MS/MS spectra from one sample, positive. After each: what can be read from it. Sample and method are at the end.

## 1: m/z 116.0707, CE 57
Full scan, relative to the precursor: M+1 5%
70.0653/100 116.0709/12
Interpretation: Composition C5H10NO2+; not identified further. A better scan would help confirm this. (p = 0.98). RT = 8.5 min.
Chance of each structure for C5H9NO2 [M+H]+: 0.29 Proline, O=C(O)C1CCCN1; 0.71 none of these
Peak formulas, by exact mass: m/z 70.0653 C4H8N+ loss of CH2O2; m/z 116.0709 C5H10NO2+ precursor

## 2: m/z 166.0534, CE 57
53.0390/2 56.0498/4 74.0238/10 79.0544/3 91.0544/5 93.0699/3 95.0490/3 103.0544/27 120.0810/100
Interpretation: Ion formula probably C5H12NO3S+. Much of the strong signal is not assigned to this ion. The spectrum may be mixed. RT = 8.5 min

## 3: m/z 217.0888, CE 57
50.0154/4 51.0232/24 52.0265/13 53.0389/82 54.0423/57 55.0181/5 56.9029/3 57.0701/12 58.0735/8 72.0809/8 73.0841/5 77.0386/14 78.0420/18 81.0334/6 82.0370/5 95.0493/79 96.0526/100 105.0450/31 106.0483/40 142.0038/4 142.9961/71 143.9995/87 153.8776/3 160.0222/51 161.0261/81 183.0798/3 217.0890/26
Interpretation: Reads as magnesium adduct ion (MgC4H16N3O4Na+). (p = 0.55). RT = 8.5 min

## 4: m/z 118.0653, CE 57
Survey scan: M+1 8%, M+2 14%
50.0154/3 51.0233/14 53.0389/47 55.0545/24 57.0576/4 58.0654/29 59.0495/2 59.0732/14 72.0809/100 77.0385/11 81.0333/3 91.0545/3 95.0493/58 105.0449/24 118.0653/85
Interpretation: Composition C8H8N+; not identified further. RT = 8.5 min

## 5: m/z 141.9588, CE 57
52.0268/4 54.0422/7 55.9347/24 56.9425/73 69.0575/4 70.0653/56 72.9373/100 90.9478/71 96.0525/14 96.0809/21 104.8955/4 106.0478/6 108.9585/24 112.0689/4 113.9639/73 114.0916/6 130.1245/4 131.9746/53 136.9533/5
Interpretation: Likely inorganic or metal-containing ion. (p = 0.80). RT = 8.5 min

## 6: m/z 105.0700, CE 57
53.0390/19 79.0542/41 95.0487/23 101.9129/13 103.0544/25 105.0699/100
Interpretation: Composition C8H9+; not identified further. The spectrum may be mixed. RT = 8.5 min

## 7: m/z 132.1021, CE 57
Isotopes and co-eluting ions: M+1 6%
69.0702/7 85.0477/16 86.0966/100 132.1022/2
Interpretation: C6H14NO2+; most likely C6H13NO2 as [M+H]+. No structure assigned. (p = 0.89). RT = 8.5 min.
Chance of each structure for C6H13NO2 [M+H]+: 0.30 Norleucine, CCCCC(N)C(=O)O; 0.09 Leucine, CC(C)CC(N)C(=O)O; 0.61 none of these
Peak formulas, by exact mass: m/z 69.0702 C5H9+ loss of CH5NO2; m/z 86.0966 C5H12N+ loss of CH2O2; m/z 132.1022 C6H14NO2+ precursor

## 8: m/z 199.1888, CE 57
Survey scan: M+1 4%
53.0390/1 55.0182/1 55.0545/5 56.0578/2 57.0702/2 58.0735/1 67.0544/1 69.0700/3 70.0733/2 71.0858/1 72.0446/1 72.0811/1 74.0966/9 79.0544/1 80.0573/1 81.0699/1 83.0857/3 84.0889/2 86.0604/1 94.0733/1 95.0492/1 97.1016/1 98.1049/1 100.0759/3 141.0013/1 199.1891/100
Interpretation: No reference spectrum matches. No formula scored well. Low-mass fragments fit 74.0966 C4H12N+. RT = 8.5 min

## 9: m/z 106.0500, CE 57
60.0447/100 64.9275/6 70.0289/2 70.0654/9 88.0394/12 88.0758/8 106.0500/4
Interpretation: Likely SERINE, NC(CO)C(=O)O (C3H7NO3, [M+H]+). (p = 0.82) The spectrum may be mixed. RT = 8.6 min.
Chance of each structure for C3H7NO3 [M+H]+: 0.82 SERINE, NC(CO)C(=O)O; 0.18 none of these
Peak formulas, by exact mass: m/z 60.0447 C2H6NO+ loss of CH2O2; m/z 88.0394 C3H6NO2+ loss of H2O; m/z 106.0500 C3H8NO3+ precursor

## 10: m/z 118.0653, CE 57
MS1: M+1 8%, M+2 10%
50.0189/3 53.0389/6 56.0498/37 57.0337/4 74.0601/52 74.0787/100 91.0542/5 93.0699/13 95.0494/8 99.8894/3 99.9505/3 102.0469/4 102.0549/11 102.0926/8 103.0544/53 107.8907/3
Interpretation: Composition C8H8N+; not identified further. A better scan would help confirm this. RT = 8.6 min

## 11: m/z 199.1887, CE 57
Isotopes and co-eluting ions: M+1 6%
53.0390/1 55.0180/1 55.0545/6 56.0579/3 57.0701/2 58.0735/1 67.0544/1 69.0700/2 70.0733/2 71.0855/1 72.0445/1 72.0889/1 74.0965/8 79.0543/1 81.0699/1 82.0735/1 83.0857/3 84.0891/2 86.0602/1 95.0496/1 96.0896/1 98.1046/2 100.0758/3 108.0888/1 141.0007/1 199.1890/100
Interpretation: Likely Azacyclotridecan-2-one, O=C1CCCCCCCCCCCN1 (C12H23NO, [M+H]+). The selected precursor is its M+1 isotope peak. (p = 0.72). RT = 8.6 min

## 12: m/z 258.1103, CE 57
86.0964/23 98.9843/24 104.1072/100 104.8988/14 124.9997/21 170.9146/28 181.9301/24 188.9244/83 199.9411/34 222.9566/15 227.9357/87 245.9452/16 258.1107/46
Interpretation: Composition C8H21NO6P+; not identified further. A better scan would help confirm this. Much of the strong signal is not assigned to this ion. RT = 8.6 min

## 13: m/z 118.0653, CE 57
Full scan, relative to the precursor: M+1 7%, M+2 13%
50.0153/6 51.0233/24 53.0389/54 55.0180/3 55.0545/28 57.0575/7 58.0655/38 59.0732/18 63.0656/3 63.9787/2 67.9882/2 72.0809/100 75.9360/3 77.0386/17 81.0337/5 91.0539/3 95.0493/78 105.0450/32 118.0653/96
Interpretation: Composition C8H8N+; not identified further. RT = 8.6 min

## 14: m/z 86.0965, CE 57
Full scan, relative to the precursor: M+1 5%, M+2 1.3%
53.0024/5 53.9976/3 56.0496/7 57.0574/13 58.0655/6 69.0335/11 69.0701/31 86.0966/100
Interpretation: C5H12N+; most likely C5H11N as [M+H]+. No structure assigned. (p = 0.80). RT = 8.6 min.
Chance of each structure for C5H11N [M+H]+: 0.07 pentan-2-imine, CCCC(C)=N; 0.07 Piperidine, C1CCNCC1; 0.86 none of these
Peak formulas, by exact mass: m/z 56.0496 C3H6N+ loss of C2H6; m/z 58.0655 C3H8N+ loss of C2H4; m/z 69.0701 C5H9+ loss of NH3; m/z 86.0966 C5H12N+ precursor

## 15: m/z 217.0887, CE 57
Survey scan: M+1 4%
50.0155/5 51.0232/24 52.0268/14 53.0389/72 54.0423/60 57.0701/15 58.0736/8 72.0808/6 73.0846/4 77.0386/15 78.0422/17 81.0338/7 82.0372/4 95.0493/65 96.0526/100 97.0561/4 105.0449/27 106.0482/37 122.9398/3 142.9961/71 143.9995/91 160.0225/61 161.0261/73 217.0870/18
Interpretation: Reads as magnesium adduct ion (MgC4H16N3O4Na+). (p = 0.55). RT = 8.7 min

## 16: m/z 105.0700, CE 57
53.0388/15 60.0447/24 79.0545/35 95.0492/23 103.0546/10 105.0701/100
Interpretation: Composition C8H9+; not identified further. The spectrum may be mixed. RT = 8.7 min

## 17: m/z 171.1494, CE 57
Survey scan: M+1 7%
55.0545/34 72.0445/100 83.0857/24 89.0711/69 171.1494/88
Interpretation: C9H19N2O+; most likely C9H18N2O as [M+H]+. No structure assigned. (p = 0.90). RT = 8.7 min.
Chance of each structure for C9H18N2O [M+H]+: 0.28 3-Cyclohexyl-1,1-dimethylurea, CN(C)C(=O)NC1CCCCC1; 0.72 none of these
Peak formulas, by exact mass: m/z 55.0545 C4H7+ loss of C5H12N2O; m/z 72.0445 C3H6NO+ loss of C6H13N; m/z 83.0857 C6H11+ loss of C3H8N2O; m/z 89.0711 C3H9N2O+ loss of C6H10; m/z 171.1494 C9H19N2O+ precursor

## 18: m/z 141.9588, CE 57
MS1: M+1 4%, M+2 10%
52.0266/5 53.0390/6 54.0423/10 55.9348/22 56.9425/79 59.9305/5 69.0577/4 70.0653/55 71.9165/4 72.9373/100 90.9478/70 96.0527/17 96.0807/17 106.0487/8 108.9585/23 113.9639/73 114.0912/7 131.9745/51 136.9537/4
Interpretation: Likely inorganic or metal-containing ion. (p = 0.80). RT = 8.7 min

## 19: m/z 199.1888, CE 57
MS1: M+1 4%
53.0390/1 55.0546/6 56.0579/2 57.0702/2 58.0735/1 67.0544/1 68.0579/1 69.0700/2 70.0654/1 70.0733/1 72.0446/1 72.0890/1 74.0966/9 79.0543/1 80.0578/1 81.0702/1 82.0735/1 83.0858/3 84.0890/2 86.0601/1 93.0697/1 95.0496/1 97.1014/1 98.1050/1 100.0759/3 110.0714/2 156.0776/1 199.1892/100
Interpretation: Tentatively Azacyclotridecan-2-one, O=C1CCCCCCCCCCCN1 (C12H23NO, [M+H]+). The selected precursor is its M+1 isotope peak. (p = 0.58). RT = 8.7 min

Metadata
Study organism: Eggerthella lenta
Mass spectrometer: Thermo Q Exactive HF hybrid Orbitrap
This injection: time: 44; strain: 2243; sample: HR_2243_TP3i_1; material: Bacterial culture supernatant; time point: TP3
Project: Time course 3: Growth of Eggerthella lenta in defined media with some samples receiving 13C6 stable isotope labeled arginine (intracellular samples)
